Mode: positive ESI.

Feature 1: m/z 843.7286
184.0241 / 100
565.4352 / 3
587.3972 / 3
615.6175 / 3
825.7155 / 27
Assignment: Ion formula C49H100N2O6P+; adduct and structure open. A better scan would help confirm this. tR 25.1 min.

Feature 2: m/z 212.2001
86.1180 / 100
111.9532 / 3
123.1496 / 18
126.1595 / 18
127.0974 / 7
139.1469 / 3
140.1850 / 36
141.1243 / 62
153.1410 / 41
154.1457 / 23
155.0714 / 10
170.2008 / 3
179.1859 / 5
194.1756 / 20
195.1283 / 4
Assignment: Best ion formula, uncertain: C13H26NO+. Some main peaks are unassigned, so the spectrum may be mixed. tR 25.1 min.

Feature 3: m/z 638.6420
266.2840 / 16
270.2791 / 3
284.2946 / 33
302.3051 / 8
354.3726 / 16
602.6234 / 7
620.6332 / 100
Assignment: Probably Cer 41:0;O2, C41H83NO3, as [M+H]+. (p = 0.82). tR 25.1 min.
Assigned peaks: 620.6332 C41H82NO2+; 602.6234 C41H80NO+; 354.3726 C23H48NO+; 302.3051 C18H40NO2+; 284.2946 C18H38NO+; 266.2840 C18H36N+

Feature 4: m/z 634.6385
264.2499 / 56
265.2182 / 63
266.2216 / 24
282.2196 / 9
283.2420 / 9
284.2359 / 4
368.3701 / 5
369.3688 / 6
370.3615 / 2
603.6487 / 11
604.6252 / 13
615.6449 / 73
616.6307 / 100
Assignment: Best ion formula, uncertain: C42H82NO2+. What was isolated is the M+2 isotope of that ion. tR 25.2 min.

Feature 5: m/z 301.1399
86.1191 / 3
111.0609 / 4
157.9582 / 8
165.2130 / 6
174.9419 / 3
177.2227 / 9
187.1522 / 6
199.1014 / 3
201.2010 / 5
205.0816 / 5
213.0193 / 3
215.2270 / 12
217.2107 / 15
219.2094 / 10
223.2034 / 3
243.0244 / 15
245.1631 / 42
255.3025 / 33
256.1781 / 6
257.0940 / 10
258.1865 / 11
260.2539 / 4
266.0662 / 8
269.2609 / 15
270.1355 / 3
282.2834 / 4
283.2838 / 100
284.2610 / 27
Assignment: Best ion formula, uncertain: C16H22NaO4+. A better scan would help confirm this. Some main peaks are unassigned, so the spectrum may be mixed. tR 25.3 min.

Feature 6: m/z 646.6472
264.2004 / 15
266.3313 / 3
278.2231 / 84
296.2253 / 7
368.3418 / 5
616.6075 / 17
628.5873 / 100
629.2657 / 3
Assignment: Ion formula C43H84NO2+; adduct and structure open. A better scan would help confirm this. Some main peaks are unassigned, so the spectrum may be mixed. tR 25.4 min.

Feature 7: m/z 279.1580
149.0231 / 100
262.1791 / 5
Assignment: Likely formula C16H22O4 ([M+H]+, ion C16H23O4+). (p = 0.98). tR 25.5 min.
Assigned peaks: 149.0231 C8H5O3+
Candidates for C16H22O4 [M+H]+, with the chance of each: Dibutyl phthalate, CCCCOC(=O)c1ccccc1C(=O)OCCCC, p=0.30; Diisobutyl phthalate, CC(C)COC(=O)c1ccccc1C(=O)OCC(C)C, p=0.11; MEHP, CCCCC(CC)COC(=O)c1ccccc1C(=O)O, p=0.07; Octyl hydrogen phthalate, CCCCCCCCOC(=O)c1ccccc1C(=O)O, p=0.05; something else, p=0.47

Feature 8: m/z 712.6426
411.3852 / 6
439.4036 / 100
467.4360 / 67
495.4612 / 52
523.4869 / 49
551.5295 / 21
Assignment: Ion formula C43H86NO6+; adduct and structure open. tR 25.8 min.

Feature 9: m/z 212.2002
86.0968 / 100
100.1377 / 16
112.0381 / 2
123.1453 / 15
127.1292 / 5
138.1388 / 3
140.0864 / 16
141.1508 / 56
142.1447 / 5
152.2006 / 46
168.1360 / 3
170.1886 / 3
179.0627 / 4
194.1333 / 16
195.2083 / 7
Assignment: Best ion formula, uncertain: C13H26NO+. (p = 0.82). tR 25.8 min.
Assigned peaks: 86.0968 C5H12N+

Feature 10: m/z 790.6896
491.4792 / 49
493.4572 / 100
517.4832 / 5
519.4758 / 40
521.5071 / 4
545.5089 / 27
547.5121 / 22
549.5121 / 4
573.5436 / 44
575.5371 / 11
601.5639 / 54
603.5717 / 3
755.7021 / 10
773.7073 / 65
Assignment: Best ion formula, uncertain: C49H92NO6+. tR 25.9 min.

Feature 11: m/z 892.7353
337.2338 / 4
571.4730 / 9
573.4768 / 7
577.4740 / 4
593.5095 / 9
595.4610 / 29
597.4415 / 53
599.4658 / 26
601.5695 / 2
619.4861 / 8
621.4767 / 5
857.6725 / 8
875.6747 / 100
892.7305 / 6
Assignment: Best ion formula, uncertain: C57H98NO6+. tR 25.9 min.

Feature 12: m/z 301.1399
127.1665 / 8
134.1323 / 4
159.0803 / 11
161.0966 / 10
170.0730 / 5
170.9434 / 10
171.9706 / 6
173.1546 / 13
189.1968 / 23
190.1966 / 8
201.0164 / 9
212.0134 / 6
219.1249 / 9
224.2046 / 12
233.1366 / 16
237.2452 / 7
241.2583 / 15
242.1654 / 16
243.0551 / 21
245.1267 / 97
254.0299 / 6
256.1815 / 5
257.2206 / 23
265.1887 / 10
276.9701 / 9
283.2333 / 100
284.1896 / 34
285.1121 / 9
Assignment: Best ion formula, uncertain: C16H22NaO4+. A better scan would help confirm this. Some main peaks are unassigned, so the spectrum may be mixed. tR 26.1 min.

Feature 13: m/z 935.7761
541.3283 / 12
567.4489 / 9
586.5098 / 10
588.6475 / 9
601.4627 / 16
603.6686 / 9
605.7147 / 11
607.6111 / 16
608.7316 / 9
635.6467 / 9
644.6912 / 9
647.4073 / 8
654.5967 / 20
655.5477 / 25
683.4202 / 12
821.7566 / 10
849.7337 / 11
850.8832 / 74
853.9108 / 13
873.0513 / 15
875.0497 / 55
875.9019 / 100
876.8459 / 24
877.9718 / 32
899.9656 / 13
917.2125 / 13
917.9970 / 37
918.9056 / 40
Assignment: Best ion formula, uncertain: C59H103N2O6+. Another ion of the same compound would help confirm this. tR 26.3 min.

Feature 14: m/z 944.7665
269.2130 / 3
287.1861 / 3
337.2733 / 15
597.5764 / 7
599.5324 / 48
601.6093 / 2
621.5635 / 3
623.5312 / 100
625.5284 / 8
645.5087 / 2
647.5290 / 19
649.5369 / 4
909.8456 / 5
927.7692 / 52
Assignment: Best ion formula, uncertain: C61H102NO6+. tR 26.3 min.

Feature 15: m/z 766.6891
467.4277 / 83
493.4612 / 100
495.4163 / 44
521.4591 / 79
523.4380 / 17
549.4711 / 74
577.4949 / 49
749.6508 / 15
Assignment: Ion formula C47H92NO6+; adduct and structure open. A better scan would help confirm this. tR 26.4 min.

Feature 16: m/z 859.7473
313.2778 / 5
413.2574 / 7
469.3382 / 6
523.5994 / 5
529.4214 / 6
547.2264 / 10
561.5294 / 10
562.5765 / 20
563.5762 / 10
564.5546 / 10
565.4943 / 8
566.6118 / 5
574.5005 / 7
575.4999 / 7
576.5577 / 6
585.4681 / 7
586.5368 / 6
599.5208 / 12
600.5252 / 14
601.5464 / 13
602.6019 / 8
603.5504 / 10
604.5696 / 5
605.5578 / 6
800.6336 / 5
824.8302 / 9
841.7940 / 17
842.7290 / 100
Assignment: Best ion formula, uncertain: C53H99N2O6+. Another ion of the same compound would help confirm this. tR 26.5 min.

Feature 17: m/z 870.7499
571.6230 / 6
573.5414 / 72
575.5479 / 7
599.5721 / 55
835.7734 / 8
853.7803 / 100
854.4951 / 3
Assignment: Best ion formula, uncertain: C55H100NO6+. A better scan would help confirm this. tR 26.6 min.

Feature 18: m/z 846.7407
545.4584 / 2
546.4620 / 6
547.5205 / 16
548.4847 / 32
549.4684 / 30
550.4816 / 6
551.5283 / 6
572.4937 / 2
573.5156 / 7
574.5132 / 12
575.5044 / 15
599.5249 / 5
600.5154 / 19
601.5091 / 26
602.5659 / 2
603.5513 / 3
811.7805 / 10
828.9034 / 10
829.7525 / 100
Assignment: Best ion formula, uncertain: C53H98NO6+. What was isolated is the M+2 isotope of that ion. tR 26.6 min.

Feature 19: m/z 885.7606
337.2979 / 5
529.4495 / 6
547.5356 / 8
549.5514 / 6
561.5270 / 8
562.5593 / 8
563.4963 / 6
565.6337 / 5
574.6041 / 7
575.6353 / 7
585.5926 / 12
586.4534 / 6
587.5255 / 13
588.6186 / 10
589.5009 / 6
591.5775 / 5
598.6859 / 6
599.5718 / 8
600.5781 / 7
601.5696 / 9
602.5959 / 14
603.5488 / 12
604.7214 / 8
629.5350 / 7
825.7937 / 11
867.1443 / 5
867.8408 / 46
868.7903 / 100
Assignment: Best ion formula, uncertain: C55H101N2O6+. Another ion of the same compound would help confirm this. tR 26.6 min.

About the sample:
Instrument: LTQ Velos ETD
Study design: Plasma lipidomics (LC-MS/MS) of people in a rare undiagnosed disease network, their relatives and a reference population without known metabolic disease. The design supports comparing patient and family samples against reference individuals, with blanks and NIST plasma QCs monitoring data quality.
Run type: pooled QC
Method: LC-MS/MS lipidomics positive mode
Data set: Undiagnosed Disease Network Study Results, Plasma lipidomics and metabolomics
